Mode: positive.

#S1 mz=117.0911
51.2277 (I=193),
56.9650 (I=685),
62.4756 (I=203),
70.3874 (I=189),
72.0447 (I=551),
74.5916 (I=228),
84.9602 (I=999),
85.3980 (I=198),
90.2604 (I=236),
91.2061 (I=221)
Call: Likely formula C6H12O2 ([M+H]+, ion C6H13O2+). Much of the strong signal is not assigned to this ion. The spectrum may be mixed. RT 6.1 min. Collision energy 35.

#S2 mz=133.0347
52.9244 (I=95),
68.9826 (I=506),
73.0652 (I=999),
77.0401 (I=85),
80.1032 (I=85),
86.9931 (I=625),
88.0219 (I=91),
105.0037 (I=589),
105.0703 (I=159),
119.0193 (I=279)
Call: Likely magnesium adduct ion: MgC3H9O4+. Estimated probability 0.97. The spectrum may be mixed. RT 6.0 min. Collision energy 35.

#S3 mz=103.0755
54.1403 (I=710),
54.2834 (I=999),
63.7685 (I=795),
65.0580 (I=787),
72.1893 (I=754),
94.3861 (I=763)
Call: Best ion formula, uncertain: C5H11O2+. This scan alone may not settle the call. Much of the strong signal is not assigned to this ion. RT 6.1 min. Collision energy 35.

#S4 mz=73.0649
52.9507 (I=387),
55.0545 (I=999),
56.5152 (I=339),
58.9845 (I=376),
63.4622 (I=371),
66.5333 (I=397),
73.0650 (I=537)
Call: Likely formula C4H8O ([M+H]+, ion C4H9O+). Much of the strong signal is not assigned to this ion. RT 6.0 min. Collision energy 35.

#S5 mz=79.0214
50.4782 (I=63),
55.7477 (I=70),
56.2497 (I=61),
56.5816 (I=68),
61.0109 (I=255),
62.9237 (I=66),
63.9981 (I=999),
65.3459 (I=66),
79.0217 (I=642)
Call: [M+H]+ of C2H6OS; a weak lead is Dimethyl sulfoxide, C[S+](C)[O-] or something close to it. Estimated probability 0.52. RT 6.0 min. Collision energy 35.
Peak formulas, by exact mass: 61.0109 C2H5S+ loss of H2O | 79.0217 precursor
Candidates for C2H6OS [M+H]+, with the chance of each: Dimethyl sulfoxide, C[S+](C)[O-], p=0.41 | 2-Mercaptoethanol, OCCS, p=0.16 | 1-sulfanylethanol, CC(O)S, p=0.06 | other, p=0.37

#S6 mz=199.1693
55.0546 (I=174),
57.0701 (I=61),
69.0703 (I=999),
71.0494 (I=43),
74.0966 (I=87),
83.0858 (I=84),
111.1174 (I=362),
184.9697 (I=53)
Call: Likely formula C12H22O2 ([M+H]+, ion C12H23O2+). Estimated probability 0.87. RT 6.0 min. Collision energy 35.
Peak formulas, by exact mass: 55.0546 C4H7+ | 57.0701 C4H9+ | 69.0703 C5H9+ | 71.0494 C4H7O+ | 83.0858 C6H11+ | 111.1174 C8H15+ loss of C4H8O2

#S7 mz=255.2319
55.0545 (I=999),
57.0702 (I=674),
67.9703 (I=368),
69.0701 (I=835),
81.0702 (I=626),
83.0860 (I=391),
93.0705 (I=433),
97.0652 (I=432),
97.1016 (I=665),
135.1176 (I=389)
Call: Likely formula C16H30O2 ([M+H]+, ion C16H31O2+). Estimated probability 0.79. The spectrum may be mixed. RT 6.0 min. Collision energy 35.
Peak formulas, by exact mass: 55.0545 C4H7+ | 57.0702 C4H9+ | 69.0701 C5H9+ | 81.0702 C6H9+ | 83.0860 C6H11+ | 93.0705 C7H9+ | 97.0652 C6H9O+ | 97.1016 C7H13+ | 135.1176 C10H15+

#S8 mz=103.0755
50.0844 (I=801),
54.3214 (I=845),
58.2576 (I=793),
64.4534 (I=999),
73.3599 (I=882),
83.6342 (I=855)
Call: Ion formula C5H11O2+; adduct and structure open. This scan alone may not settle the call. Much of the strong signal is not assigned to this ion. RT 6.0 min. Collision energy 35.

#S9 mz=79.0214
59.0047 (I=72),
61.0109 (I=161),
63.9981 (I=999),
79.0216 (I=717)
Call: Ion formula C2H7OS+; adduct and structure open. Estimated probability 0.99. RT 5.9 min. Collision energy 35.
Peak formulas, by exact mass: 61.0109 C2H5S+ loss of H2O | 79.0216 precursor
Candidates for C2H6OS [M+H]+, with the chance of each: Dimethyl sulfoxide, C[S+](C)[O-], p=0.07 | 2-Mercaptoethanol, OCCS, p=0.04 | other, p=0.89

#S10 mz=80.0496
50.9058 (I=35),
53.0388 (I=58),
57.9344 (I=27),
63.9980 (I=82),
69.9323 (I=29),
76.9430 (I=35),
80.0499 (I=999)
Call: Ion formula C5H6N+; adduct and structure open. This scan alone may not settle the call. RT 6.1 min. Collision energy 35.

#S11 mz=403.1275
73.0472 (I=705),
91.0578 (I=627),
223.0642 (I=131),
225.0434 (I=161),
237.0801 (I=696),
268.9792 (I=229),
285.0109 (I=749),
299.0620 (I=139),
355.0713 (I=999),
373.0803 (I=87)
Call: Reads as siloxane background ion. Estimated probability 0.95. RT 6.0 min. Collision energy 35.

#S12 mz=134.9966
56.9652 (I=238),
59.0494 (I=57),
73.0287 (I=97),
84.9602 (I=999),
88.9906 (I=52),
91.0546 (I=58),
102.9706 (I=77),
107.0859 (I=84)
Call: Likely calcium adduct ion: CaC2H7O4+. Estimated probability 0.78. The spectrum may be mixed. RT 6.1 min. Collision energy 35.

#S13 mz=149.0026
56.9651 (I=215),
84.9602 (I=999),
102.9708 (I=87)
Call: Likely calcium adduct ion: CaC5H5N2O+. Estimated probability 0.70. The spectrum may be mixed. RT 6.0 min. Collision energy 35.

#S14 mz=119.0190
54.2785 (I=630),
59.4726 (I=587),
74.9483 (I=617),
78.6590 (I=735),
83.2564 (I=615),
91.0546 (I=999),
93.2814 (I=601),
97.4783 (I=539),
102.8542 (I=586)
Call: Likely magnesium adduct ion: MgC2H7O4+. This scan alone may not settle the call. Estimated probability 0.73. RT 6.1 min. Collision energy 35.

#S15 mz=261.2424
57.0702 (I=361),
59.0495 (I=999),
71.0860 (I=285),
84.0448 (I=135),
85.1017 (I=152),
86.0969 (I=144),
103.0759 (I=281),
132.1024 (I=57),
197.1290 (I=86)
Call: Low-mass fragments fit 103.0759 C5H11O2+, 85.1017 C6H13+, 71.0860 C5H11+, 59.0495 C3H7O+, 57.0702 C4H9+. Formula: undetermined. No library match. RT 6.1 min. Collision energy 35.

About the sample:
Sample origin: Vibrio cholerae
Acquired on: Thermo Fusion Orbitrap
Material: bacterial cells
Method: rp pos
Strain: N16961 background
This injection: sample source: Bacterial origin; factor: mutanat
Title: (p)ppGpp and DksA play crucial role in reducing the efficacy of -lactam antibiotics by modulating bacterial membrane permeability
